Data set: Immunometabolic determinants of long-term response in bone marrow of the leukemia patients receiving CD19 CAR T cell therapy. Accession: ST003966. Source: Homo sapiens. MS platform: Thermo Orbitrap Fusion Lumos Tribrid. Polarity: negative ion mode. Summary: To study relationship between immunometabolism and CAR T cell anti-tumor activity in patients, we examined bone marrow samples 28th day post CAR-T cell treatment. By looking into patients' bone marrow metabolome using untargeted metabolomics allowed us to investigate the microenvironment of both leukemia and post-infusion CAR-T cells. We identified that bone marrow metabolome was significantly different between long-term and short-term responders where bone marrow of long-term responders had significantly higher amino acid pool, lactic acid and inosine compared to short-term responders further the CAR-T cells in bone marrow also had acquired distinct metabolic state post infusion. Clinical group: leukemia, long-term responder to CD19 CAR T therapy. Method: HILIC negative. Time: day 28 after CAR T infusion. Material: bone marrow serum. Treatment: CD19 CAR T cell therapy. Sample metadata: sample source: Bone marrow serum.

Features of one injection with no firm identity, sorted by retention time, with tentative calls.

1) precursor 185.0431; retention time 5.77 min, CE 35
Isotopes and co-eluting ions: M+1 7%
41.0029 (6, C2HO-), 41.9981 (6), 57.0342 (19, C3H5O-), 59.0134 (100, C2H3O2-), 73.0290 (6, C3H5O2-), 87.0086 (5, C3H3O3- (loss of C3H7NaO2)), 103.0395 (89, C4H7O3- (loss of C2H3NaO2))
ID: Likely formula C5H10O3 ([M-H+HCOONa]-, ion C6H10NaO5-). This ion alone may not settle the call. (p = 0.81)

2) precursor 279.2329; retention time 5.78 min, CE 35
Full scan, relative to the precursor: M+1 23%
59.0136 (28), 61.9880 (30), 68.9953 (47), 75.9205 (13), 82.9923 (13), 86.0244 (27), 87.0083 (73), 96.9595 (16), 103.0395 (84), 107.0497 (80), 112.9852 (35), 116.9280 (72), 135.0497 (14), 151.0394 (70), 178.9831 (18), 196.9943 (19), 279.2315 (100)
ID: Ion formula probably C18H31O2-. Some main peaks are unassigned, so the spectrum may be mixed.

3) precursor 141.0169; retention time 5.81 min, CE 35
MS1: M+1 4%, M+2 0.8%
59.0134 (100, C2H3O2- (loss of C2H3NaO2))
ID: Ion formula C4H6NaO4-; adduct and structure open. This ion alone may not settle the call. (p = 0.93)

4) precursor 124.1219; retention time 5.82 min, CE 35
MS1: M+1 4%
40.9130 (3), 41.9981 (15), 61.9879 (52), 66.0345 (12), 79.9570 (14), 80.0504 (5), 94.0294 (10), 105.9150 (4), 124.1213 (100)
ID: Formula: undetermined. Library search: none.

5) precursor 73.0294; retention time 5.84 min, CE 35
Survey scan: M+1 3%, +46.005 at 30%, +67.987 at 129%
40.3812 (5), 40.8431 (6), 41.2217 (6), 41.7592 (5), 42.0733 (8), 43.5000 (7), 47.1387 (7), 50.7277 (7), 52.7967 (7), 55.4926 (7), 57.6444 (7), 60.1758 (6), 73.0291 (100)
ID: Ion formula C3H5O2-; adduct and structure open. This scan alone may not settle the call.

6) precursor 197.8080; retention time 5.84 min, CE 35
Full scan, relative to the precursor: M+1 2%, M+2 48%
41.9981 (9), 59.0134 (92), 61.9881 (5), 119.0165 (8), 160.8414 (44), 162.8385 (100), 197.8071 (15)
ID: Reads as inorganic or metal-containing ion. This scan alone may not settle the call. (p = 0.78)

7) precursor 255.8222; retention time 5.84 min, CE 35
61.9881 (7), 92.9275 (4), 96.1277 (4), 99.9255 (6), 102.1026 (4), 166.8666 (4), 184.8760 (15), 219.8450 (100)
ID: Reads as inorganic or metal-containing ion. This scan alone may not settle the call. (p = 0.78) The spectrum may be mixed.

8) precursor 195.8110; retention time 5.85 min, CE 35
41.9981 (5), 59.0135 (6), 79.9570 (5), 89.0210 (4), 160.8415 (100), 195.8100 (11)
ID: Reads as inorganic or metal-containing ion. This scan alone may not settle the call. (p = 0.78)

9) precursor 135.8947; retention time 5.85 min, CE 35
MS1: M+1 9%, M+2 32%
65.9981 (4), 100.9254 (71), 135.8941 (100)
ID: Reads as inorganic or metal-containing ion. (p = 0.80)

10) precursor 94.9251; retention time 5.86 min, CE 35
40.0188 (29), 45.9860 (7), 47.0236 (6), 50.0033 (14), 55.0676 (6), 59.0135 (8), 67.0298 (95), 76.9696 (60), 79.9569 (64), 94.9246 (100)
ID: Reads as inorganic or metal-containing ion. (p = 0.80)

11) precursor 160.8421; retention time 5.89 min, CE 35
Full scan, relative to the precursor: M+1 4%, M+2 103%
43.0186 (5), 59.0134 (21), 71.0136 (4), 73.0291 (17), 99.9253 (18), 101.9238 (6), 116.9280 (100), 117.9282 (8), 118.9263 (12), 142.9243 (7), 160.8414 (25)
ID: Formula: undetermined. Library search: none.

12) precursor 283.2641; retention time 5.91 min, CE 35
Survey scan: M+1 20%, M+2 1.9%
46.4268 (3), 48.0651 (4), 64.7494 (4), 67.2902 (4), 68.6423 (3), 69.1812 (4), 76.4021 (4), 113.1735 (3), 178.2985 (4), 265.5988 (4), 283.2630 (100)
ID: Ion formula C18H35O2-; adduct and structure open. This scan alone may not settle the call.

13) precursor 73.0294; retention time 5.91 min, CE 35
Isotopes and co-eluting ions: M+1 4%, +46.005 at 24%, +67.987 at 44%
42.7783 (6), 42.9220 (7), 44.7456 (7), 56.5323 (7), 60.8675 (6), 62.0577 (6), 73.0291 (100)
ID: Ion formula C3H5O2-; adduct and structure open. This scan alone may not settle the call.

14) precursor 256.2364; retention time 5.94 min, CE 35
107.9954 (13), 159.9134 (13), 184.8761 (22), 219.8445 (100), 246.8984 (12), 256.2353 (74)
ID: Ion formula probably C16H31O2-. What was isolated is the M+1 isotope of that ion. The spectrum may be mixed.

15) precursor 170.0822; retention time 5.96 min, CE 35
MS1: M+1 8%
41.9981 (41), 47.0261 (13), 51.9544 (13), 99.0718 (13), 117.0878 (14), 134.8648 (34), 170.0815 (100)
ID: Ion formula probably C8H12NO3-.
